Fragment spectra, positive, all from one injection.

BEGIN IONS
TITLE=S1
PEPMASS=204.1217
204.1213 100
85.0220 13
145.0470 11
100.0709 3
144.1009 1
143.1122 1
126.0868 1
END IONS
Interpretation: Ion formula C9H18NO4+; adduct and structure open. RT 17 s.

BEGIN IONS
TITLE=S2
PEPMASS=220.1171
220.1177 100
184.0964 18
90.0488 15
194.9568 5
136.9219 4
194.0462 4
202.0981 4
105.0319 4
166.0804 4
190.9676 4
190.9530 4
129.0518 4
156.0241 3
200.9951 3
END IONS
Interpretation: Ion formula C9H18NO5+; adduct and structure open. This scan alone may not settle the call. RT 53 s.

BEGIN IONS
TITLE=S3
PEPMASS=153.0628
153.0628 100 C5H10N2NaO2+ precursor
136.0350 16 C5H7NNaO2+ (loss of NH3)
137.0402 1
END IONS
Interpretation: Ion formula probably C5H10N2NaO2+. This scan alone may not settle the call. Confidence 0.78. RT 26 s.

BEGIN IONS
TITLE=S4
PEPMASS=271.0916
139.0465 100
133.0446 17
271.0931 17 C11H15N2O6+ precursor
122.0203 15
131.0693 7 C6H11O3+
140.0570 7
103.0331 6
205.0689 5 C8H13O6+ (loss of C3H2N2)
125.0296 5
140.0287 5
138.9809 5
170.1336 4
230.9492 4
END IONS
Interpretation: C11H15N2O6+; most likely C11H14N2O6 as [M+H]+. No structure assigned. This scan alone may not settle the call. Confidence 0.80. RT 30 s.
Chance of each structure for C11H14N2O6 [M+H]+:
  1 Beta-ribofuranosylpyridin-4-one 3-carboxamide, NC(=O)c1cn(C2OC(CO)C(O)C2O)ccc1=O, p=13%
  NC(=O)c1cccn(C2OC(CO)C(O)C2O)c1=O, p=5%
  other, p=82%

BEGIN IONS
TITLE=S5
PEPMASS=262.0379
216.0310 100 C8H10NO4S+ (loss of CH2O2)
262.0385 65 C9H12NO6S+ precursor
136.0717 30
217.0334 15
202.9979 11 C7H7O5S+ (loss of C2H5NO)
165.0518 7
182.0817 6 C9H12NO3+ (piece *Oc1ccc(CC(N)C(=O)O)cc1)
245.0075 6
137.0753 5
250.0408 5
164.9175 5
137.0575 5 C8H9O2+
243.0838 4
147.0405 4
END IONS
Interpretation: Likely tyrosine O-sulfate, NC(Cc1ccc(OS(=O)(=O)O)cc1)C(=O)O (C9H11NO6S, [M+H]+). Likely class: Carboxylic acids and derivatives. Confidence 0.71. RT 23 s.
Chance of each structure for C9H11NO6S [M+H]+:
  tyrosine O-sulfate, NC(Cc1ccc(OS(=O)(=O)O)cc1)C(=O)O, p=71%
  other, p=29%

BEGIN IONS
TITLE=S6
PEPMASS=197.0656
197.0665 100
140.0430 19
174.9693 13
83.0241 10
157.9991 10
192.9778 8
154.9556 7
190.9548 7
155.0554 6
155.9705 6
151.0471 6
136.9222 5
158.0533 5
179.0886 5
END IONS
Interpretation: Ion formula probably C7H9N4O3+. This scan alone may not settle the call. RT 83 s.

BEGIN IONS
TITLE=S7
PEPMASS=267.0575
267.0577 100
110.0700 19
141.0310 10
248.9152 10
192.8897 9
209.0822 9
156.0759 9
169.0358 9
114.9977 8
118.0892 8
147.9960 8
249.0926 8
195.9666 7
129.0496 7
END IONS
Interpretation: Ion formula C9H12N2NaO6+; adduct and structure open. This ion alone may not settle the call. RT 16 s.

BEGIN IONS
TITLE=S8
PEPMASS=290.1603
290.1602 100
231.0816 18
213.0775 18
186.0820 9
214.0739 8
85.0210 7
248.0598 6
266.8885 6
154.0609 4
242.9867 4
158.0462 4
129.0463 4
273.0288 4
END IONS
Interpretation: Ion formula C13H24NO6+; adduct and structure open. This scan alone may not settle the call. RT 49 s.

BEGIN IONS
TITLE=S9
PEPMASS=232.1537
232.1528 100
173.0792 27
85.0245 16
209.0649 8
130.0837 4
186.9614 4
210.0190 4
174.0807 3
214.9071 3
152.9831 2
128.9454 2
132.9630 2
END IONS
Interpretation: Ion formula C11H22NO4+; adduct and structure open. RT 57 s.

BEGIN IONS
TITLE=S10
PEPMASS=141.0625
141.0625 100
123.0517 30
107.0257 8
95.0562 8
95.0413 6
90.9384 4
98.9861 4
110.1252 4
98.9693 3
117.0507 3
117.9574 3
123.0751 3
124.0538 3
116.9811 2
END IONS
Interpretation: Ion formula C4H10N2NaO2+; adduct and structure open. This scan alone may not settle the call. RT 16 s.

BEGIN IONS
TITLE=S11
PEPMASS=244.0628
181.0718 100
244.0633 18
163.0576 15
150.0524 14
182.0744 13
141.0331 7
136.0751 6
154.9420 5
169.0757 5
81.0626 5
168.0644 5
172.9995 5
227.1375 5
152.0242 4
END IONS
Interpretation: Candidate ion formulas, none certain: C10H14NO4S+ 0.12. RT 28 s.

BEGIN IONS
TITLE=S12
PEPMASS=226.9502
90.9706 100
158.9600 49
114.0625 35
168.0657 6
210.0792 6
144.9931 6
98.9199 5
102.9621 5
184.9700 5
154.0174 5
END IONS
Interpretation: Likely salt cluster ion: C3H3O6Na4+. This scan alone may not settle the call. Confidence 0.95. RT 13 s.

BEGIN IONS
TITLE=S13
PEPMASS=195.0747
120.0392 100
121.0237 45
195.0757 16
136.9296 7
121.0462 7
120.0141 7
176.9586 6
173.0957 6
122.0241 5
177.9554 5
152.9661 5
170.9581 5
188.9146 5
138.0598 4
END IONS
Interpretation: Ion formula C9H11N2O3+; adduct and structure open. This scan alone may not settle the call. Much of the strong signal is not assigned to this ion. RT 58 s.

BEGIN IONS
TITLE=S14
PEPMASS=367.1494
367.1501 100 C17H23N2O7+ precursor
365.1327 49
247.1106 28
350.1219 24 C17H20NO7+ (loss of NH3)
230.0834 19
202.0846 17 C12H12NO2+
276.1223 17 C15H18NO4+ (loss of C2H5NO3)
156.0766 11
229.0948 10 C13H13N2O2+
332.1167 10
314.1023 9 C17H16NO5+ (loss of 2 H2O + NH3)
254.0773 9
188.0731 6
217.0947 6 C12H13N2O2+
END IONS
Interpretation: Ion formula probably C17H23N2O7+. This scan alone may not settle the call. Confidence 0.75. RT 37 s.

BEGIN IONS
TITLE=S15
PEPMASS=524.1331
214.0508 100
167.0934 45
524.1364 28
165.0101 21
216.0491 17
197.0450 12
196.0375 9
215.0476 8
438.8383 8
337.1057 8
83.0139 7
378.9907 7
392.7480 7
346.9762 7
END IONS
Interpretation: Candidate ion formulas, none certain: C25H27NNaO8S+ 0.09. By mass alone: 83.0139 C4H3O2+. RT 115 s.

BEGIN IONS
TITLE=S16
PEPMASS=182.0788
165.0523 100 C7H10NaO3+ (loss of NH3)
182.0791 93 C7H13NNaO3+ precursor
136.0719 91 C6H11NNaO+ (loss of CH2O2)
123.0389 20
159.9659 10
119.0459 9 C6H8NaO+ (loss of CH5NO2)
137.0744 7
166.0556 6
147.0417 5
124.0486 4
END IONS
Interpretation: Ion formula probably C7H13NNaO3+. This scan alone may not settle the call. Confidence 0.84. RT 22 s.

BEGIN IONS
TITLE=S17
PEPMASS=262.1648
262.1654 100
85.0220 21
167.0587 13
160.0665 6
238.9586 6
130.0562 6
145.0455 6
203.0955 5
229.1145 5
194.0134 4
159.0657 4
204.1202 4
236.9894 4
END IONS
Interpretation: Ion formula probably C12H24NO5+. This scan alone may not settle the call. RT 31 s.

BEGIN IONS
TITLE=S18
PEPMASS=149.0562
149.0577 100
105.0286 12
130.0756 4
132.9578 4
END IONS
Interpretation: Ion formula probably C7H10NaO2+. This scan alone may not settle the call. RT 62 s.

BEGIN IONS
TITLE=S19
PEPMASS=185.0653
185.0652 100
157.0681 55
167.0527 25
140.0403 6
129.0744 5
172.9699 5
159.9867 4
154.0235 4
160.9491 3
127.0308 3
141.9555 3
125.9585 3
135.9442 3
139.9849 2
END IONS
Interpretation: Ion formula probably C6H9N4O3+. Possibly formed in the source. RT 24 s.

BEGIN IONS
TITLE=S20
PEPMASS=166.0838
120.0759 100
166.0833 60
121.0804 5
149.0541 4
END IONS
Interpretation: Candidate ion formulas, none certain: C4H12N3O4+ 0.52. Top candidate: [M+H]+ of C4H11N3O4. If C4H12N3O4+: main product ions: 149.0541 C4H9N2O4+, 120.0759 C3H10N3O2+. RT 38 s.

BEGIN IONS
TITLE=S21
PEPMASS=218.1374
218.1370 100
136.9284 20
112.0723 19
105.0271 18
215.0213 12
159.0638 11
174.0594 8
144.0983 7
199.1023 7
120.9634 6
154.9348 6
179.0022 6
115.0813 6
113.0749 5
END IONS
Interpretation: Ion formula C10H20NO4+; adduct and structure open. This scan alone may not settle the call. RT 28 s.

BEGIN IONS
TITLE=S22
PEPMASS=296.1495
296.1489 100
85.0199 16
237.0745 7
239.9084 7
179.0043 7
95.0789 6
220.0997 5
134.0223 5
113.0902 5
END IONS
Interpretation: Ion formula probably C15H22NO5+. This scan alone may not settle the call. RT 105 s.

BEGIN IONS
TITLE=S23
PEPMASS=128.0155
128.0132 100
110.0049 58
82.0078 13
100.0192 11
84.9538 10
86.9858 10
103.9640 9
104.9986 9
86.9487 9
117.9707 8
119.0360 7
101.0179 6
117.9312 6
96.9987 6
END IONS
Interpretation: Candidate ion formulas, none certain: C5H6NOS+ 0.10. Mass differences fit H2O to 110.0049, CO to 100.0192. RT 11 s.

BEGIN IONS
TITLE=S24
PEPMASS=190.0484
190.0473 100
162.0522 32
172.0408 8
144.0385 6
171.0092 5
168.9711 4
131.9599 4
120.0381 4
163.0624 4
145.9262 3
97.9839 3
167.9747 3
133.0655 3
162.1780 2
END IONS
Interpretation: Ion formula probably C10H8NO3+. RT 118 s.

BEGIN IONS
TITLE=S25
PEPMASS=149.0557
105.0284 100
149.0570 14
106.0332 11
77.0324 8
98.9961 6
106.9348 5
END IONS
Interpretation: Ion formula probably C7H10NaO2+. This scan alone may not settle the call. Much of the strong signal is not assigned to this ion. RT 3 s.

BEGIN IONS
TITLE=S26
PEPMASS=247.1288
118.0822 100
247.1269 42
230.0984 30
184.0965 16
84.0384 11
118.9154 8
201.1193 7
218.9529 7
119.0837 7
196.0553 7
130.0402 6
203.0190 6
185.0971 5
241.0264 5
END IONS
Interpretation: Ion formula C10H19N2O5+; adduct and structure open. RT 36 s.

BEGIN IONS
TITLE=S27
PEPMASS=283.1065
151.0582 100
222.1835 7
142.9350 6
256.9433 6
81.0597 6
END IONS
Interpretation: Ion formula C11H15N4O5+; adduct and structure open. This scan alone may not settle the call. Confidence 0.91. RT 40 s.

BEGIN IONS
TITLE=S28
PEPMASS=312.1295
180.0866 100 C7H10N5O+
149.0589 26 C9H9O2+
181.0859 15
END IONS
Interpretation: [M+H]+ of C12H17N5O5; a weak lead is N2,N2-Dimethylguanosine, CN(C)c1nc2c(ncn2C2OC(CO)C(O)C2O)c(=O)[nH]1 or something close to it. Confidence 0.55. RT 74 s.
Chance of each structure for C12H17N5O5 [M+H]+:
  N2,N2-Dimethylguanosine, CN(C)c1nc2c(ncn2C2OC(CO)C(O)C2O)c(=O)[nH]1, p=48%
  other, p=52%

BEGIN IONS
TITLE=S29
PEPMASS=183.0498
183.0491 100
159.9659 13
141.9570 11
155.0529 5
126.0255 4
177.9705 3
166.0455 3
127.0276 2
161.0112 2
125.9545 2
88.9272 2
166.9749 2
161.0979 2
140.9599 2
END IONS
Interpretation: Ion formula probably C6H7N4O3+. This scan alone may not settle the call. RT 32 s.

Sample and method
Organism or sample type: Homo sapiens
Instrument: maXis
Material: urine
Clinical group: healthy
Dataset: DrugMetabolism
Repository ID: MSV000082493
